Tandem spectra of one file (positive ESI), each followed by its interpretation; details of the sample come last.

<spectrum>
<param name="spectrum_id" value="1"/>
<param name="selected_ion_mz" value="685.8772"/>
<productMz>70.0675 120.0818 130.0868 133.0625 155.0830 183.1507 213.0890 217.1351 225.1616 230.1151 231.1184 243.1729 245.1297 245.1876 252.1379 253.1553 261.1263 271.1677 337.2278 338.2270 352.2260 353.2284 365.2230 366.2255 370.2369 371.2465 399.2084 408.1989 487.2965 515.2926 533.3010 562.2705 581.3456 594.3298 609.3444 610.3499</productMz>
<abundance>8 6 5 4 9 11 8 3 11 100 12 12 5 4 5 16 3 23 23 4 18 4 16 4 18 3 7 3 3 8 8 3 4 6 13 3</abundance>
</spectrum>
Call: Small ions: 130.0868 C6H12NO2+, 120.0818 C8H10N+. Eluted at 280 s.

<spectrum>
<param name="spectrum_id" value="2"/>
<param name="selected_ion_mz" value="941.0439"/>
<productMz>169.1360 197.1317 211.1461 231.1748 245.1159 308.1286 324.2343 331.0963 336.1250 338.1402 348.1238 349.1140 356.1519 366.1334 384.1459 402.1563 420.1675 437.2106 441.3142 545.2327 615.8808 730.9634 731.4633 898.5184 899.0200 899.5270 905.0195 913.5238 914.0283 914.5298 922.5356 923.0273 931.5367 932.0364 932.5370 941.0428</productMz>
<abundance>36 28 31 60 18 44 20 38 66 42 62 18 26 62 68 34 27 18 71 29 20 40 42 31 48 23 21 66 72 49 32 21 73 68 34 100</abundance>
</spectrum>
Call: Mass differences fit HCN to 914.0283, 2 H2O to 905.0195. Eluted at 290 s.

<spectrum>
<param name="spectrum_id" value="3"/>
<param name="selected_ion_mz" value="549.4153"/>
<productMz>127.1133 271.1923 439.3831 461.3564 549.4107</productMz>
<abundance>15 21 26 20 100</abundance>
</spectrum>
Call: Best ion formula, uncertain: C31H58NaO6+. This scan alone may not settle the call. Eluted at 677 s.

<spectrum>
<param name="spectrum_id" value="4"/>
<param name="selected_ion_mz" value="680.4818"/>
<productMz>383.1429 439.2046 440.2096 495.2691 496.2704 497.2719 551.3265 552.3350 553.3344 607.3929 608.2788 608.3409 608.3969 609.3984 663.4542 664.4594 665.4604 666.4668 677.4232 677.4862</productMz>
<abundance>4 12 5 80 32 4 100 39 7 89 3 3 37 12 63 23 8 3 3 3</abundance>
<ion>"C22H24O4P+" "C26H32O4P+" "" "C30H40O4P+" "" "" "C34H48O4P+" "C34H49O4P+•" "" "C38H56O4P+ (loss of C4H11N)" "" "" "" "" "C42H64O4P+ (loss of NH3)" "" "" "" "" ""</ion>
</spectrum>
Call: [M+NH4]+ of C42H63O4P, probably Tris(2,4-di-tert-butylphenyl)phosphate, CC(C)(C)c1ccc(OP(=O)(Oc2ccc(C(C)(C)C)cc2C(C)(C)C)Oc2ccc(C(C)(C)C)cc2C(C)(C)C)c(C(C)(C)C)c1. Estimated probability 0.80. Eluted at 707 s.
Possible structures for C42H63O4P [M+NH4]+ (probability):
- Tris(2,4-di-tert-butylphenyl)phosphate, CC(C)(C)c1ccc(OP(=O)(Oc2ccc(C(C)(C)C)cc2C(C)(C)C)Oc2ccc(C(C)(C)C)cc2C(C)(C)C)c(C(C)(C)C)c1, p=0.80
- something else, p=0.20

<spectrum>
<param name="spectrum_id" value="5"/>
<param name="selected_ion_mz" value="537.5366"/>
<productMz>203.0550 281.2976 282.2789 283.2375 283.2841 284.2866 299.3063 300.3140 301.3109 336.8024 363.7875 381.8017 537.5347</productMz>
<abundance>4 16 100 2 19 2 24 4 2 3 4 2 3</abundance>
<ion>"" "" "C18H36NO+" "" "" "" "C18H39N2O+" "" "" "" "" "" "C34H69N2O2+ (precursor)"</ion>
</spectrum>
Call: [M+H]+ of C34H68N2O2; a weak lead is N-[2-(hexadecanoylamino)ethyl]hexadecanamide, CCCCCCCCCCCCCCCC(=O)NCCNC(=O)CCCCCCCCCCCCCCC or something close to it. Estimated probability 0.68. Eluted at 715 s.
Possible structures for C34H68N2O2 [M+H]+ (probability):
- N-[2-(hexadecanoylamino)ethyl]hexadecanamide, CCCCCCCCCCCCCCCC(=O)NCCNC(=O)CCCCCCCCCCCCCCC, p=0.68
- something else, p=0.32

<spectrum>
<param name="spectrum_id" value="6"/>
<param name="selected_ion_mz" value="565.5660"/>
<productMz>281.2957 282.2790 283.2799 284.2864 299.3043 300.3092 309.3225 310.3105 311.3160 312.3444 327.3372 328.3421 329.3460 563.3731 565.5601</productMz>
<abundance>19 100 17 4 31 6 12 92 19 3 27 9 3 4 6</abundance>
<ion>"C18H37N2+" "C18H36NO+" "" "" "C18H39N2O+" "" "" "C20H40NO+" "" "" "C20H43N2O+" "" "" "" "C36H73N2O2+ (precursor)"</ion>
</spectrum>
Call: [M+H]+ of C36H72N2O2; a weak lead is N-[2-(hexadecanoylamino)ethyl]octadecanamide, CCCCCCCCCCCCCCCCCC(=O)NCCNC(=O)CCCCCCCCCCCCCCC or something close to it. Class: Fatty Acyls. Estimated probability 0.63. Eluted at 785 s.
Possible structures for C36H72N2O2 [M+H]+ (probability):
- N-[2-(hexadecanoylamino)ethyl]octadecanamide, CCCCCCCCCCCCCCCCCC(=O)NCCNC(=O)CCCCCCCCCCCCCCC, p=0.63
- something else, p=0.37

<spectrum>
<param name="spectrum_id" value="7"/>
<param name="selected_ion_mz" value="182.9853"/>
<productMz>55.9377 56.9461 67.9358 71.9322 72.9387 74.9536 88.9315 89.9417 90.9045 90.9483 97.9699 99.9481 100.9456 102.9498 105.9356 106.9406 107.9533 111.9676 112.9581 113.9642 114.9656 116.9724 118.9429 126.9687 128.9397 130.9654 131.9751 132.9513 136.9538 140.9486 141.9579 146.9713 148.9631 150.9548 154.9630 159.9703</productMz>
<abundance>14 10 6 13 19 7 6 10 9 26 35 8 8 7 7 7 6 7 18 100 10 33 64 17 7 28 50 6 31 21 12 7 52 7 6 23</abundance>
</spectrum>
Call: Reads as inorganic or metal-containing ion. Estimated probability 0.80. Eluted at 803 s.

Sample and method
Source given for the study: food metagenome
MS platform: maXis
Study design: A large collection of diverse food and beverage samples analysed by untargeted LC-MS/MS under the Global FoodOmics protocol. The data are used to build a food chemical inventory and molecular family trees (Qemistree). There is no experimental intervention.
Material: blueberry kefir
Method: dilution 1x
Project: GFOP - subsets - Qemistree
